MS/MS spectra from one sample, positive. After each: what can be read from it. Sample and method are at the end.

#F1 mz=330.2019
{productMz=213.1599 rel=999 id=C11H21N2O2+ (C4H7NO3 lost); productMz=168.1383 rel=567 id=C10H18NO+ (C5H10N2O4 lost); productMz=167.1547 rel=291 id=C10H19N2+ (C5H9NO5 lost); productMz=214.1614 rel=229; productMz=130.0869 rel=192 id=C6H12NO2+; productMz=84.0816 rel=180 id=C5H10N+; productMz=105.0348 rel=165; productMz=147.1129 rel=163 id=C6H15N2O2+ (C9H13NO3 lost); productMz=129.1017 rel=141 id=C6H13N2O+; productMz=330.2030 rel=135 id=C15H28N3O5+ (precursor); productMz=86.0969 rel=130 id=C5H12N+; productMz=150.1248 rel=120 id=C5H16N3O2+ (C10H12O3 lost); productMz=140.0719 rel=111; productMz=149.0614 rel=102; productMz=70.0650 rel=96 id=C4H8N+; productMz=167.0831 rel=94; productMz=165.0563 rel=80; productMz=110.0703 rel=78; productMz=136.0765 rel=77 id=C8H10NO+ (C7H18N2O4 lost); productMz=195.0757 rel=75; productMz=169.0355 rel=74; productMz=116.0720 rel=72; productMz=152.1454 rel=69; productMz=156.0762 rel=67 id=C6H10N3O2+ (C9H18O3 lost); productMz=169.1005 rel=66 id=C13H13+ (C2H15N3O5 lost); productMz=124.0393 rel=64 id=C6H6NO2+; productMz=82.0658 rel=64 id=C5H8N+; productMz=128.0747 rel=64; productMz=102.0563 rel=62; productMz=169.1439 rel=61; productMz=166.0692 rel=59; productMz=165.1409 rel=58; productMz=84.0461 rel=55; productMz=158.0951 rel=54; productMz=141.1033 rel=53 id=C7H13N2O+ (C8H15NO4 lost); productMz=157.1321 rel=53}
Call: Ion formula probably C15H28N3O5+. RT 0.3 min.

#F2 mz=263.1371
{productMz=120.0808 rel=999 id=C8H10N+ (C4H10NNaO3 lost); productMz=86.0985 rel=397; productMz=215.1385 rel=374 id=C10H19N2O3+ (C2HNa lost); productMz=261.1450 rel=312; productMz=84.0820 rel=284; productMz=130.0867 rel=279 id=C6H12NO2+ (C6H8NNaO lost); productMz=103.0549 rel=246 id=C8H7+ (C4H13N2NaO3 lost); productMz=136.0743 rel=219 id=C6H11NNaO+ (C6H9NO2 lost); productMz=129.1020 rel=214 id=C6H13N2O+ (C6H7NaO2 lost); productMz=246.1320 rel=196; productMz=132.1013 rel=147 id=C6H14NO2+ (C6H6NNaO lost); productMz=121.0844 rel=140; productMz=128.0705 rel=135 id=C6H10NO2+ (C6H10NNaO lost); productMz=147.1112 rel=111; productMz=206.0132 rel=105; productMz=70.0659 rel=80 id=C4H8N+ (C8H12NNaO3 lost); productMz=117.0614 rel=80; productMz=119.0470 rel=72 id=C6H8NaO+ (C6H12N2O2 lost); productMz=132.0675 rel=65; productMz=234.1439 rel=64; productMz=160.0773 rel=63; productMz=145.0597 rel=63; productMz=212.0621 rel=58; productMz=82.0671 rel=58; productMz=85.0304 rel=57; productMz=144.1036 rel=56; productMz=186.1256 rel=56 id=C11H17NNa+ (CH3NO3 lost); productMz=228.1262 rel=56; productMz=216.1400 rel=55; productMz=84.9613 rel=55; productMz=107.0513 rel=52; productMz=85.0850 rel=52; productMz=166.0897 rel=52; productMz=138.0549 rel=49 id=C7H8NO2+ (C5H12NNaO lost); productMz=192.0275 rel=48; productMz=101.0568 rel=48}
Call: Ion formula probably C12H20N2NaO3+. Another ion of the same compound would help confirm this. RT 0.4 min.

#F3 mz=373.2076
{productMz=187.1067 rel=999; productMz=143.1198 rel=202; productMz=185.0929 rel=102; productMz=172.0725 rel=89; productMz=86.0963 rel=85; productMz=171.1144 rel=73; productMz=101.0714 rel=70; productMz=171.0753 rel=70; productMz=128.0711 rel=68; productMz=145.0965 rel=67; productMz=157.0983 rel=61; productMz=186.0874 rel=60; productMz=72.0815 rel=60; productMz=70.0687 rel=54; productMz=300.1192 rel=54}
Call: Ion formula probably C16H29N4O6+. RT 0.9 min.

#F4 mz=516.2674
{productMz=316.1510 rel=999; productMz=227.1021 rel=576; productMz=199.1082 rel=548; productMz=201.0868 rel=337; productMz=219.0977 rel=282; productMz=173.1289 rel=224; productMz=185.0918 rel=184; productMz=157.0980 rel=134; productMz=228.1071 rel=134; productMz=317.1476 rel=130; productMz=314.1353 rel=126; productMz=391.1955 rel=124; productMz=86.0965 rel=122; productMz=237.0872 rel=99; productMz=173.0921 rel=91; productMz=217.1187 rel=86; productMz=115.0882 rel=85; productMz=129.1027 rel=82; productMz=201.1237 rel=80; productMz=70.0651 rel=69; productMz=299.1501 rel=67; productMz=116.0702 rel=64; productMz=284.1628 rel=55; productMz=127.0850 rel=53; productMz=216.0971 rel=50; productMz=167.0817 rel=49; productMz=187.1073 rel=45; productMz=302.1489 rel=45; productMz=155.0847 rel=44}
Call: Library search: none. No confident formula. Fragments with one fitting formula: 173.1289 C8H17N2O2+, 173.0921 C7H13N2O3+, 157.0980 C7H13N2O2+, 129.1027 C6H13N2O+, 116.0702 C5H10NO2+, 86.0965 C5H12N+, 70.0651 C4H8N+. RT 2.4 min.

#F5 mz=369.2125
{productMz=155.0818 rel=999 id=C7H11N2O2+; productMz=127.0865 rel=257 id=C6H11N2O+; productMz=70.0661 rel=237 id=C4H8N+; productMz=116.0701 rel=160 id=C5H10NO2+; productMz=156.0835 rel=153; productMz=254.1510 rel=143 id=C12H20N3O3+ (C5H9NO2 lost); productMz=72.0827 rel=117; productMz=94.0654 rel=85 id=C6H8N+; productMz=157.0958 rel=79; productMz=128.0706 rel=76 id=C6H10NO2+; productMz=120.0834 rel=63; productMz=273.1196 rel=60 id=C10H17N4O5+ (C7H12 lost); productMz=86.0969 rel=56 id=C5H12N+; productMz=115.0865 rel=54 id=C5H11N2O+; productMz=230.1173 rel=54 id=C14H16NO2+ (C3H13N3O3 lost); productMz=175.1189 rel=54 id=C6H15N4O2+ (C11H14O3 lost); productMz=272.1606 rel=47 id=C12H22N3O4+ (C5H7NO lost); productMz=226.1575 rel=46; productMz=326.1027 rel=46; productMz=143.1191 rel=45; productMz=58.9626 rel=44; productMz=110.0712 rel=43 id=C5H8N3+; productMz=265.1244 rel=43; productMz=84.0824 rel=42; productMz=129.1003 rel=42; productMz=155.1141 rel=42; productMz=71.0721 rel=42; productMz=146.0949 rel=40}
Call: Likely formula C17H28N4O5 ([M+H]+, ion C17H29N4O5+). Class: Polypeptides. RT 2.4 min.
Chance of each structure for C17H28N4O5 [M+H]+: CC(C)C(NC(=O)C1CCCN1C(=O)CN)C(=O)N1CCCC1C(=O)O (in silico) 0.08; CC(C)C(NC(=O)CNC(=O)C1CCCN1)C(=O)N1CCCC1C(=O)O (in silico) 0.07; none of these 0.85

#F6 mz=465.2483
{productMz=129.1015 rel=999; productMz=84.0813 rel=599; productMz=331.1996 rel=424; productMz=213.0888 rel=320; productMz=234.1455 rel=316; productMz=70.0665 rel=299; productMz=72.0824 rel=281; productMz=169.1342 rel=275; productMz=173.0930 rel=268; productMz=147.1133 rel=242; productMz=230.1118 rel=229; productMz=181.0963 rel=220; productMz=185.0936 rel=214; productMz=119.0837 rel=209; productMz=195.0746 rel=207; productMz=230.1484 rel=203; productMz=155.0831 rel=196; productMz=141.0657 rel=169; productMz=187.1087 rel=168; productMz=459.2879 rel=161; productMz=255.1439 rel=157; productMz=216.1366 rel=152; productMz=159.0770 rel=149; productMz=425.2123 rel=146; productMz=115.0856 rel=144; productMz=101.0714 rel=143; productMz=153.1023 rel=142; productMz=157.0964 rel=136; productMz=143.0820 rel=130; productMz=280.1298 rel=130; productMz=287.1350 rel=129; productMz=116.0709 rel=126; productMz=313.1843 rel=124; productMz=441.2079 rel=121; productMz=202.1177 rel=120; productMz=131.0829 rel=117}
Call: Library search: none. No confident formula. Fragments with one fitting formula: 169.1342 C9H17N2O+, 159.0770 C6H11N2O3+, 153.1023 C8H13N2O+, 147.1133 C6H15N2O2+, 143.0820 C6H11N2O2+, 141.0657 C6H9N2O2+, 116.0709 C5H10NO2+, 101.0714 C4H9N2O+, 84.0813 C5H10N+. Possible markers: 84.0813 (lysine or pipecolate immonium). RT 2.6 min.

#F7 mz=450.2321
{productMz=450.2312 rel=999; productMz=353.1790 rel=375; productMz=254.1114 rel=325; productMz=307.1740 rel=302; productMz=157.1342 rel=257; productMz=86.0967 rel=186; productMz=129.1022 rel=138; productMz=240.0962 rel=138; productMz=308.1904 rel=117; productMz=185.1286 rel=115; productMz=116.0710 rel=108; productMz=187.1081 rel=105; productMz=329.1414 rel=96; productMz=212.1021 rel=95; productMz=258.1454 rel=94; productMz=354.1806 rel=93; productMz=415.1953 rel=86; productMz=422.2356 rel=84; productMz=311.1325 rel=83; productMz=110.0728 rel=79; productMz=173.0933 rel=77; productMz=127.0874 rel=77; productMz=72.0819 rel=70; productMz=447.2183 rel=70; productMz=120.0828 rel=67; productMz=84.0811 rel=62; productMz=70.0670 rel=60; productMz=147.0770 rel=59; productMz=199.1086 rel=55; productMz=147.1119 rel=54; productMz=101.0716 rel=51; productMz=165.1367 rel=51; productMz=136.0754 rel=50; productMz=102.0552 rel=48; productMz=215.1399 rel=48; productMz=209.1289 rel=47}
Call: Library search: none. No confident formula. Mass differences fit H2O + NH3 to 415.1953. Fragments with one fitting formula: 157.1342 C8H17N2O+, 147.0770 C5H11N2O3+, 129.1022 C6H13N2O+, 127.0874 C6H11N2O+, 116.0710 C5H10NO2+, 102.0552 C4H8NO2+, 101.0716 C4H9N2O+, 86.0967 C5H12N+, 84.0811 C5H10N+. Possible markers: 86.0967 (leucine or isoleucine immonium), 84.0811 (lysine or pipecolate immonium). RT 2.8 min.

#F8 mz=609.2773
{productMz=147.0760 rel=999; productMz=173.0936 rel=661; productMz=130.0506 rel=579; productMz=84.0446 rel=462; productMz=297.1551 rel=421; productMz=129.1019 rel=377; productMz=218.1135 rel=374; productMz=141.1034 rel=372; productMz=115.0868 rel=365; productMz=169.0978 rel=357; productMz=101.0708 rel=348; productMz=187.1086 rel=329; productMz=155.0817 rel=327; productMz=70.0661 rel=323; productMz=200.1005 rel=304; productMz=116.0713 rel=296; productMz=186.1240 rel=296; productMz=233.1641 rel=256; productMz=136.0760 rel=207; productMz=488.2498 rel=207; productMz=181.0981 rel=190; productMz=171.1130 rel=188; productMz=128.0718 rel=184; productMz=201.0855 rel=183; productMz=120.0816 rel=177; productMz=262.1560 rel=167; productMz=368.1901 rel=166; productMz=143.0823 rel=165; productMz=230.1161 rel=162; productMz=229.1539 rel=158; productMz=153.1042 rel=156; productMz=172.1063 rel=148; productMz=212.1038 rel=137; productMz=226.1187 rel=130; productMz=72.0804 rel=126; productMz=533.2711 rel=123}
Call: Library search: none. No confident formula. Fragments with one fitting formula: 171.1130 C8H15N2O2+, 169.0978 C8H13N2O2+, 155.0817 C7H11N2O2+, 147.0760 C5H11N2O3+, 143.0823 C6H11N2O2+, 136.0760 C8H10NO+, 130.0506 C5H8NO3+, 120.0816 C8H10N+, 116.0713 C5H10NO2+, 115.0868 C5H11N2O+, 101.0708 C4H9N2O+, 84.0446 C4H6NO+, 72.0804 C4H10N+. Possible markers: 136.0760 (tyrosine immonium), 120.0816 (phenylalanine immonium), 84.0446 (glutamate or glutamine fragment). RT 3.0 min.

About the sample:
Source: Acinonyx jubatus
Instrument: maXis
Material: feces
Method: C18 UHPLC, maXis Q-TOF, positive mode
Extract: 50% methanol
Treatment: diet transition phase 2
Study: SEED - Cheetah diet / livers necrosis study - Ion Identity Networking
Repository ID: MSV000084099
